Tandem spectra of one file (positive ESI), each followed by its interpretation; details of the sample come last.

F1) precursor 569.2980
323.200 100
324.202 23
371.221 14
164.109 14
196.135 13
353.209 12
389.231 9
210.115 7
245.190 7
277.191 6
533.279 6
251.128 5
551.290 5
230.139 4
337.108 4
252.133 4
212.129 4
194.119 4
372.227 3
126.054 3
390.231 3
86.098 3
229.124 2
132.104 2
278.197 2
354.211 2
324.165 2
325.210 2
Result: Formula candidates: C30H41N4O7+, score 0.15. RT = 2.3 min

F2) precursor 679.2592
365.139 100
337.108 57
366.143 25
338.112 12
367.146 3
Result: Formula candidates: C33H43O15+, score 0.49. RT = 2.3 min

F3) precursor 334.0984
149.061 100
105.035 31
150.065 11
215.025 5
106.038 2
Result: Not annotated. RT = 2.2 min

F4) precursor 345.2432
186.151 100 C10H20NO2+ (loss of C7H13NO3)
105.035 16 C7H5O+
163.078 15
188.131 13
187.155 10
142.124 3
170.121 2
Result: Ion C17H33N2O5+, likely [M+H]+ of C17H32N2O5; structure open. (p = 0.88). RT = 2.7 min

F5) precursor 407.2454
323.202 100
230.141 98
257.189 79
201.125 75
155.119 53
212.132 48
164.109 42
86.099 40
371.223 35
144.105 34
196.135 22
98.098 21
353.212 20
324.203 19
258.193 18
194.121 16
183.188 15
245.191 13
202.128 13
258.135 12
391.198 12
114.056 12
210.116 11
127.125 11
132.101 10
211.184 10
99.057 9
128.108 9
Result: Losses from the precursor: 2 H2O to 371.223, 3 H2O to 353.212, C6H10O5 to 245.191. Low-mass fragments fit 114.056 C5H8NO2+, 99.057 C4H7N2O+, 98.098 C6H12N+. RT = 2.7 min

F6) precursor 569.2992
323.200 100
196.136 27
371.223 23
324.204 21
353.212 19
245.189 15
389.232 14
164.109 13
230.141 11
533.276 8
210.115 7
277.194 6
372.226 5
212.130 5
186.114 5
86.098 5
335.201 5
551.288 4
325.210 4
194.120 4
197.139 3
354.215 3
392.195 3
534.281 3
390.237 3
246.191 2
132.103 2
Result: Losses from the precursor: C6H12O6 to 389.232, C12H20O10 to 245.189. Formula candidates: C35H41N2O5+, score 0.10. RT = 2.4 min

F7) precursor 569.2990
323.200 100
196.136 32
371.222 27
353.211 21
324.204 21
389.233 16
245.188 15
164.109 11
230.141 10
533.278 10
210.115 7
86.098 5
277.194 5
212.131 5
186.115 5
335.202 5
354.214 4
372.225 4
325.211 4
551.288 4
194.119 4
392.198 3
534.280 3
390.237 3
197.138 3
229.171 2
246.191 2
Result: Losses from the precursor: C6H12O6 to 389.233. Low-mass fragments fit 86.098 C5H12N+. Formula candidates: C35H41N2O5+, score 0.10. RT = 2.4 min

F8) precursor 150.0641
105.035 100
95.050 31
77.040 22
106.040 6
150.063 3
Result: Ion formula C9H9O2+; adduct and structure open. What was isolated is the M+1 isotope of that ion. (p = 0.97). RT = 1.7 min

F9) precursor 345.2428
186.151 100 C10H20NO2+ (loss of C7H13NO3)
105.035 77 C7H5O+
163.078 63 C10H11O2+ (loss of C7H22N2O3)
188.130 53 C9H18NO3+ (loss of C8H15NO2)
142.124 15 C8H16NO+
187.155 11
164.083 8
170.119 7 C9H16NO2+ (loss of C8H17NO3)
106.039 6
271.206 5
112.115 5
128.106 4 C7H14NO+
124.113 4 C8H14N+
189.137 4
215.028 3
343.233 3
84.082 3
197.014 2
130.090 2
98.095 2
Result: Ion C17H33N2O5+, likely [M+H]+ of C17H32N2O5; structure open. This scan alone may not settle the call. (p = 0.82). RT = 2.7 min

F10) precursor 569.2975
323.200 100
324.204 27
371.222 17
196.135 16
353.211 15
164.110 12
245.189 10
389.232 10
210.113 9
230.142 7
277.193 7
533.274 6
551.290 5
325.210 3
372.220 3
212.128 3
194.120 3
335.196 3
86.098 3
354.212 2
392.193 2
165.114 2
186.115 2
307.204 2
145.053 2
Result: Losses from the precursor: C6H12O6 to 389.232, C12H20O10 to 245.189. Formula candidates: C30H41N4O7+, score 0.09. RT = 2.3 min

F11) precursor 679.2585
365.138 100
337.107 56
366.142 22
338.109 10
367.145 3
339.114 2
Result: Formula candidates: C33H43O15+, score 0.46. RT = 1.8 min

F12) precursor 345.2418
186.151 100 C10H20NO2+ (loss of C7H13NO3)
105.035 21 C7H5O+
163.077 17 C10H11O2+ (loss of C7H22N2O3)
188.130 14
187.154 9
170.120 7 C9H16NO2+ (loss of C8H17NO3)
128.109 5 C7H14NO+
345.243 4 C17H33N2O5+ precursor
133.087 4
168.141 3
89.061 2
Result: Ion C17H33N2O5+, likely [M+H]+ of C17H32N2O5; structure open. Class: Carboxylic acids and derivatives. (p = 0.88). RT = 2.6 min

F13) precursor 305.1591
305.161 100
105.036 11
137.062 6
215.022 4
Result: Ion formula C12H26NaO7+; adduct and structure open. Another ion of the same compound would help confirm this. RT = 2.1 min

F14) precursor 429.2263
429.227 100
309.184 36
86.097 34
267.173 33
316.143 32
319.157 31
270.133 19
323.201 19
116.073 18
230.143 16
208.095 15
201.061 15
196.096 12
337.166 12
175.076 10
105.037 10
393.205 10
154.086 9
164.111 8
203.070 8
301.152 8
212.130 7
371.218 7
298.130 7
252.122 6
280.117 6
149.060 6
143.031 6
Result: Losses from the precursor: 2 H2O to 393.205, C6H10O5 to 267.173. Low-mass fragments fit 86.097 C5H12N+. Often a marker: 86.097 (leucine or isoleucine immonium); isomers are possible. RT = 2.4 min

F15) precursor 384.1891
199.150 100
286.221 87
384.189 70 C19H30NO5S+ precursor
251.182 65 C16H27S+ (loss of C3H3NO5)
269.193 55 C16H29OS+ (loss of C3HNO4)
213.166 39
157.103 38
268.210 32 C16H30NS+ (loss of C3O5)
304.232 26
197.134 24 C15H17+ (loss of C4H13NO5S)
143.087 22 C11H11+
133.102 21 C10H13+
225.164 19 C17H21+ (loss of C2H9NO5S)
195.119 17
287.224 16
131.087 15 C10H11+
81.071 13 C6H9+
159.120 13 C9H19S+
252.187 11
145.103 10
270.195 8
211.150 7
171.119 7
305.233 7
185.132 7 C14H17+ (loss of C5H13NO5S)
147.119 7 C8H19S+
340.165 6
183.116 6 C14H15+
Result: Ion C19H30NO5S+, likely [M+H]+ of C19H29NO5S; structure open. (p = 0.86). RT = 2.7 min

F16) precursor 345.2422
186.151 100 C10H20NO2+ (loss of C7H13NO3)
105.035 19 C7H5O+
163.077 17 C10H11O2+ (loss of C7H22N2O3)
187.154 10
188.130 5
89.061 4
345.244 4
133.087 4
164.080 3
Result: Ion C17H33N2O5+, likely [M+H]+ of C17H32N2O5; structure open. (p = 0.88). RT = 2.6 min

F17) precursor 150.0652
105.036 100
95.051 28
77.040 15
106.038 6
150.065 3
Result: Tentative composition C7H8N3O+. This scan alone may not settle the call. Some main peaks are unassigned, so the spectrum may be mixed. RT = 2.8 min

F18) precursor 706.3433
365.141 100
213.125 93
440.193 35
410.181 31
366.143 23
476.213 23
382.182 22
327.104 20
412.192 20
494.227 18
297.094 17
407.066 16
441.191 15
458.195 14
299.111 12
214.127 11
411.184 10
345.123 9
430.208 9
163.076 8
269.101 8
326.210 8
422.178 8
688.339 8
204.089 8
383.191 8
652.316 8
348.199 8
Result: Formula candidates: C36H52NO13+, score 0.14. RT = 2.5 min

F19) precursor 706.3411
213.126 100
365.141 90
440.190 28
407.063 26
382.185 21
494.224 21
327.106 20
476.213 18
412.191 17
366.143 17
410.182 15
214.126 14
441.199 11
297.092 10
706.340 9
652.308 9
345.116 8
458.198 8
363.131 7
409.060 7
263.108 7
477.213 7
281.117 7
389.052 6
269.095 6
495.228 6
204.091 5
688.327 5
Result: Formula candidates: C43H48NO8+, score 0.42. RT = 2.5 min

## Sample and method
Sample origin: Homo sapiens
MS platform: maXis
Preparation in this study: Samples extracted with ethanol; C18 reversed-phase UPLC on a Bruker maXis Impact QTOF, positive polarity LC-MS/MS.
Method: C18 RP-UPLC maXis Impact positive mode
Material: feces
Clinical group: healthy late preterm infant
Accession: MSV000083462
